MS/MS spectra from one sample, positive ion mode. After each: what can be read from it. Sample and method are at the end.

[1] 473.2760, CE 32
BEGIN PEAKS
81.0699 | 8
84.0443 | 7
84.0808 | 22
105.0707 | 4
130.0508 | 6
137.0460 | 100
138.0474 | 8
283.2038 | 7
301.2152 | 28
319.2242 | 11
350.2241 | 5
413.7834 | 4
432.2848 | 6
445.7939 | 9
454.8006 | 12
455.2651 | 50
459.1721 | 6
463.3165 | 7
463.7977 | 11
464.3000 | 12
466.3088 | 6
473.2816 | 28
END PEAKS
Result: Mass differences fit H2O to 455.2651. Small ions: 137.0460 C5H5N4O+, 84.0808 C5H10N+, 84.0443 C4H6NO+, 81.0699 C6H9+. Often a marker: 84.0808 (lysine or pipecolate immonium); isomers are possible. Elutes at 685 s.

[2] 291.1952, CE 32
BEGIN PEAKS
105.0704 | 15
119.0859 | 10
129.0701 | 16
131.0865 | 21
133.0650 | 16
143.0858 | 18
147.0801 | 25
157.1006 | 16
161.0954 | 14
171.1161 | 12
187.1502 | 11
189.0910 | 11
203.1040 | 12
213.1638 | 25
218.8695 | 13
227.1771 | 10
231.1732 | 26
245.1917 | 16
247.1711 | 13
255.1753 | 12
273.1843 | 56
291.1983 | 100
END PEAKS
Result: Mass differences fit H2O to 273.1843, 2 H2O to 255.1753, C2H4O2 to 231.1732. Small ions: 143.0858 C11H11+, 129.0701 C10H9+, 119.0859 C9H11+, 105.0704 C8H9+. Elutes at 686 s.

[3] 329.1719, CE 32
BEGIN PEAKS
56.9652 | 1
95.0856 | 1 [C7H11+]
98.9839 | 3
131.0851 | 3 [C10H11+]
145.1009 | 4 [C11H13+]
159.1169 | 2 [C12H15+]
173.1333 | 2 [C13H17+]
185.1346 | 1
187.1490 | 1 [C14H19+]
199.0226 | 2
223.1025 | 1
274.1799 | 1
276.8927 | 1
302.7983 | 1
311.1604 | 1
311.2369 | 2
315.0835 | 1
329.1712 | 100 [precursor]
END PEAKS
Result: Ion formula probably C18H26NaO4+. Estimated probability 0.56. Elutes at 686 s.

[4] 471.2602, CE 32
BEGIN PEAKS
137.0458 | 100 [C5H5N4O+]
152.0561 | 3
159.0794 | 4
163.0617 | 3
215.1432 | 11 [C15H19O+]
281.1889 | 5
299.2007 | 21 [C20H27O2+]
453.2504 | 18 [C25H33N4O4+]
END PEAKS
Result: Ion formula probably C25H35N4O5+. Estimated probability 0.73. Elutes at 686 s.

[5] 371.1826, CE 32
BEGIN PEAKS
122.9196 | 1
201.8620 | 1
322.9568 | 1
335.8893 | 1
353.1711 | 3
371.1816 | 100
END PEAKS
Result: Ion formula probably C20H28NaO5+. A better scan would help confirm this. Elutes at 686 s.

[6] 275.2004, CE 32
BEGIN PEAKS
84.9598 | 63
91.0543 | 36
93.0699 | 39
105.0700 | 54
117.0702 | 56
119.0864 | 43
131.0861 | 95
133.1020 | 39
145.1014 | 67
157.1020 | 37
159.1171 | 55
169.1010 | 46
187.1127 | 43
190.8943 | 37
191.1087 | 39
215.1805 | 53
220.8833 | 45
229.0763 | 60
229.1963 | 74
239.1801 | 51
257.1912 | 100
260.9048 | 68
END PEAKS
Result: Mass differences fit H2O to 257.1912, 2 H2O to 239.1801, CH2O2 to 229.1963, C2H4O2 to 215.1805. Small ions: 159.1171 C12H15+, 145.1014 C11H13+, 131.0861 C10H11+, 117.0702 C9H9+, 105.0700 C8H9+, 93.0699 C7H9+, 91.0543 C7H7+. Often a marker: 91.0543 (benzyl or tropylium); isomers are possible. Elutes at 687 s.

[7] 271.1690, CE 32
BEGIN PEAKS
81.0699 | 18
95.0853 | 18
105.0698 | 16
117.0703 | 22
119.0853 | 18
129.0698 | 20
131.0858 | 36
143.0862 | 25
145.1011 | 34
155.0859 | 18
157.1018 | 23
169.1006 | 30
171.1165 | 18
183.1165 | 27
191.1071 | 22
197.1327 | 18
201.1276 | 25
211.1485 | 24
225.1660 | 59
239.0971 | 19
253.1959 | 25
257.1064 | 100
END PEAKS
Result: Mass differences fit C2H4O2 to 211.1485. Small ions: 171.1165 C13H15+, 157.1018 C12H13+, 155.0859 C12H11+, 145.1011 C11H13+, 143.0862 C11H11+, 131.0858 C10H11+, 129.0698 C10H9+, 119.0853 C9H11+, 117.0703 C9H9+, 105.0698 C8H9+, 95.0853 C7H11+, 81.0699 C6H9+. Elutes at 687 s.

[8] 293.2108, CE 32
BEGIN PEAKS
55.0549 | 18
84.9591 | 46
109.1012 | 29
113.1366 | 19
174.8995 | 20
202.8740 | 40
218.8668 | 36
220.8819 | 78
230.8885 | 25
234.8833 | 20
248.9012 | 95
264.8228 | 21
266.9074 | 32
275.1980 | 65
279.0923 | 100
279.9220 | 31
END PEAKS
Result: Composition C18H29O3+; not identified further. A better scan would help confirm this. Some main peaks are unassigned, so the spectrum may be mixed. Elutes at 687 s.

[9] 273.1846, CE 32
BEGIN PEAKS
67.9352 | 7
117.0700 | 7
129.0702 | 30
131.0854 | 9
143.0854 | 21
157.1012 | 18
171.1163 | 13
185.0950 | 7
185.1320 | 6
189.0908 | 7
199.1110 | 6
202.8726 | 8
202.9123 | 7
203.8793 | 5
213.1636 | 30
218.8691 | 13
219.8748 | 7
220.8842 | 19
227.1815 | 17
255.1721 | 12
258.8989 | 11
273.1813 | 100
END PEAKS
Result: Mass differences fit C2H4O2 to 213.1636. Formula candidates: C18H25O2+ (score 0.88, explains 50%). Assuming C18H25O2+: fragments: 213.1636 C16H21+, 199.1110 C14H15O+, 189.0908 C12H13O2+, 185.1320 C14H17+, 171.1163 C13H15+, 157.1012 C12H13+, 143.0854 C11H11+, 131.0854 C10H11+, 129.0702 C10H9+, 117.0700 C9H9+. Elutes at 687 s.

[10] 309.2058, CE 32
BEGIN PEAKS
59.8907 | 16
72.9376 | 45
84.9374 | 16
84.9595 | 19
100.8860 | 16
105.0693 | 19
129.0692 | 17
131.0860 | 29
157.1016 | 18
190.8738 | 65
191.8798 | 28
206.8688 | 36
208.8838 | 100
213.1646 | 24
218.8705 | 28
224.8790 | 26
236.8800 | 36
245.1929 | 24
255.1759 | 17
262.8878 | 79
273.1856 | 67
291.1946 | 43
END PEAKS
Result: Mass differences fit H2O to 291.1946, 2 H2O to 273.1856. Small ions: 131.0860 C10H11+, 105.0693 C8H9+. Elutes at 687 s.

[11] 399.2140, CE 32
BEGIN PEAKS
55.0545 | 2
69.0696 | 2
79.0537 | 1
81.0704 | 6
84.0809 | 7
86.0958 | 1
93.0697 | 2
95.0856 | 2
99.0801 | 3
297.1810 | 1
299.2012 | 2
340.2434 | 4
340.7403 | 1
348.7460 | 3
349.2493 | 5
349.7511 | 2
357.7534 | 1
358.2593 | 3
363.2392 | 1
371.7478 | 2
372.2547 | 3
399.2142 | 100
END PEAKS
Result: Small ions: 99.0801 C6H11O+, 95.0856 C7H11+, 93.0697 C7H9+, 84.0809 C5H10N+, 81.0704 C6H9+, 79.0537 C6H7+, 69.0696 C5H9+, 55.0545 C4H7+. Often a marker: 84.0809 (lysine or pipecolate immonium); isomers are possible. Elutes at 688 s.

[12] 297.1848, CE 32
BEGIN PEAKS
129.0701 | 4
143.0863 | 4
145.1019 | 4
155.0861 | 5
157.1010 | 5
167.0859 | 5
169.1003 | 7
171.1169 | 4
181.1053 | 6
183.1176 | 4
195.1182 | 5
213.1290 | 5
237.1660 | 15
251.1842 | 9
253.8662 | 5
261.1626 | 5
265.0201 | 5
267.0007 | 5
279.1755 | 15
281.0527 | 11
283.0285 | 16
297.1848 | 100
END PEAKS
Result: Composition C20H25O2+; not identified further. A better scan would help confirm this. The spectrum may be mixed. Elutes at 688 s.

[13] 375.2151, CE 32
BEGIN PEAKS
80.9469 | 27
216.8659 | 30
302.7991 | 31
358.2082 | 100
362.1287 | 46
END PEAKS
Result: Composition C20H32NaO5+; not identified further. A better scan would help confirm this. Some main peaks are unassigned, so the spectrum may be mixed. Elutes at 689 s.

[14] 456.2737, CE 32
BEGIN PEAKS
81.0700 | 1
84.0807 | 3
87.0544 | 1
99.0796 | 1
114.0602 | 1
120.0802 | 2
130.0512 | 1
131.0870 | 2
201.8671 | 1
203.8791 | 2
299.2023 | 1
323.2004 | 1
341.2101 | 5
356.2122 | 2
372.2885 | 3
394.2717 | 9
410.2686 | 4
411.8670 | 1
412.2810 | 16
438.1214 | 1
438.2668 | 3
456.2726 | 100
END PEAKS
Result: Ion formula probably C27H38NO5+. A better scan would help confirm this. Elutes at 690 s.

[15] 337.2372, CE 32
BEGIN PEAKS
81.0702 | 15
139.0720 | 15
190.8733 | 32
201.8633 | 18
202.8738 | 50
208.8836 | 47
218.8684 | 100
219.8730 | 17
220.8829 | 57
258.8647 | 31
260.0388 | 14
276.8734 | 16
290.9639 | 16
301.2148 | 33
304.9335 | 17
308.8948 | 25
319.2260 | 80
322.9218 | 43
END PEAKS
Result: Ion C20H33O4+, likely [M+H]+ of C20H32O4; structure open. Some main peaks are unassigned, so the spectrum may be mixed. The spectrum may be mixed. Elutes at 690 s.

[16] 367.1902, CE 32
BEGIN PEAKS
59.0493 | 21 [C3H7O+]
69.0697 | 11 [C5H9+]
80.9481 | 9
81.0702 | 13 [C6H9+]
95.0855 | 12 [C7H11+]
131.0855 | 12 [C10H11+]
169.1023 | 10
181.1014 | 11 [C14H13+]
183.0804 | 11 [C13H11O+]
197.1349 | 12
205.1022 | 10 [C16H13+]
223.1126 | 14 [C16H15O+]
253.1245 | 27
265.1215 | 22 [C18H17O2+]
283.1343 | 23
303.1761 | 12
307.1732 | 12
321.1856 | 38 [C22H25O2+]
331.1683 | 26 [C23H23O2+]
349.1850 | 100
END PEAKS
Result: Ion formula probably C23H27O4+. Estimated probability 0.57. The spectrum may be mixed. Elutes at 690 s.

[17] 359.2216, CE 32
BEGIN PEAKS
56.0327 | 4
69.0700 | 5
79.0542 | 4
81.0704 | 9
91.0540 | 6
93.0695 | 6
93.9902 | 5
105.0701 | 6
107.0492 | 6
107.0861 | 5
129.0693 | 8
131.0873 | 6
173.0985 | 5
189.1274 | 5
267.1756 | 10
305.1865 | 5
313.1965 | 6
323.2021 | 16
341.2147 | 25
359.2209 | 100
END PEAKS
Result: Composition C22H31O4+; not identified further. Elutes at 692 s.

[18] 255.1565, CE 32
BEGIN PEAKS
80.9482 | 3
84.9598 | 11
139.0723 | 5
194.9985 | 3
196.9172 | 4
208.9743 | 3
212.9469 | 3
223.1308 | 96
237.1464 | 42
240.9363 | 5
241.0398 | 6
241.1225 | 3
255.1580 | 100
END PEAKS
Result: Mass differences fit H2O to 237.1464, CH4O to 223.1308. Elutes at 692 s.

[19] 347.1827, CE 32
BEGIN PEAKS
80.9472 | 1
188.9188 | 1
285.1821 | 4 [C17H26NaO2+]
315.1942 | 1
329.1733 | 3 [C18H26NaO4+]
347.1813 | 100 [precursor]
END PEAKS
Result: Ion formula probably C18H28NaO5+. Estimated probability 0.89. Elutes at 692 s.
Structure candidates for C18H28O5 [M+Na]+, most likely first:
CC1C=CC2=CCCC(O)C2C1CCC(O)CC(O)CC(=O)O (0.37)
CCC1C(=O)CC(O)C1C=CC(O)CC=CCCCCC(=O)O (0.04)
2,3-dinor-prostaglandin E2, CCCCCC(O)C=CC1C(O)CC(=O)C1CC=CCC(=O)O (0.04)
other (0.55)

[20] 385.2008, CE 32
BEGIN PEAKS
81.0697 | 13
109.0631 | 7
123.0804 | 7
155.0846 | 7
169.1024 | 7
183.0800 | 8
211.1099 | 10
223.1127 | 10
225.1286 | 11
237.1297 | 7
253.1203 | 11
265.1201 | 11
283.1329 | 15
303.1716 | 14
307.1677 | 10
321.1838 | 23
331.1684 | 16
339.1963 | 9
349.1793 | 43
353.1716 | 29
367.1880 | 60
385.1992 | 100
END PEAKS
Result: Composition C23H29O5+; not identified further. Elutes at 693 s.

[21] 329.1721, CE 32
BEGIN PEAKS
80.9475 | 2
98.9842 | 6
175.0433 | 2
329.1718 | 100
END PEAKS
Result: Ion formula probably C18H26NaO4+. A better scan would help confirm this. Estimated probability 0.87. Elutes at 693 s.

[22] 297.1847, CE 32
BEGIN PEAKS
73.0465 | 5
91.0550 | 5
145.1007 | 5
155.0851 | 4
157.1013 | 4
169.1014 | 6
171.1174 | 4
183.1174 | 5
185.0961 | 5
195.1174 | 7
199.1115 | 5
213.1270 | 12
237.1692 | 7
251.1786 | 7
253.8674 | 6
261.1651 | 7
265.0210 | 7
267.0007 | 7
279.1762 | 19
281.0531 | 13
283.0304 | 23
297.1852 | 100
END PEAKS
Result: Composition C20H25O2+; not identified further. The spectrum may be mixed. Elutes at 693 s.

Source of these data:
Organism or sample type: Homo sapiens
Acquired on: Thermo Q Exactive HF-X Orbitrap
Birth outcome: Live birth
Material: seminal plasma
Clinical group: normal semen quality
Sample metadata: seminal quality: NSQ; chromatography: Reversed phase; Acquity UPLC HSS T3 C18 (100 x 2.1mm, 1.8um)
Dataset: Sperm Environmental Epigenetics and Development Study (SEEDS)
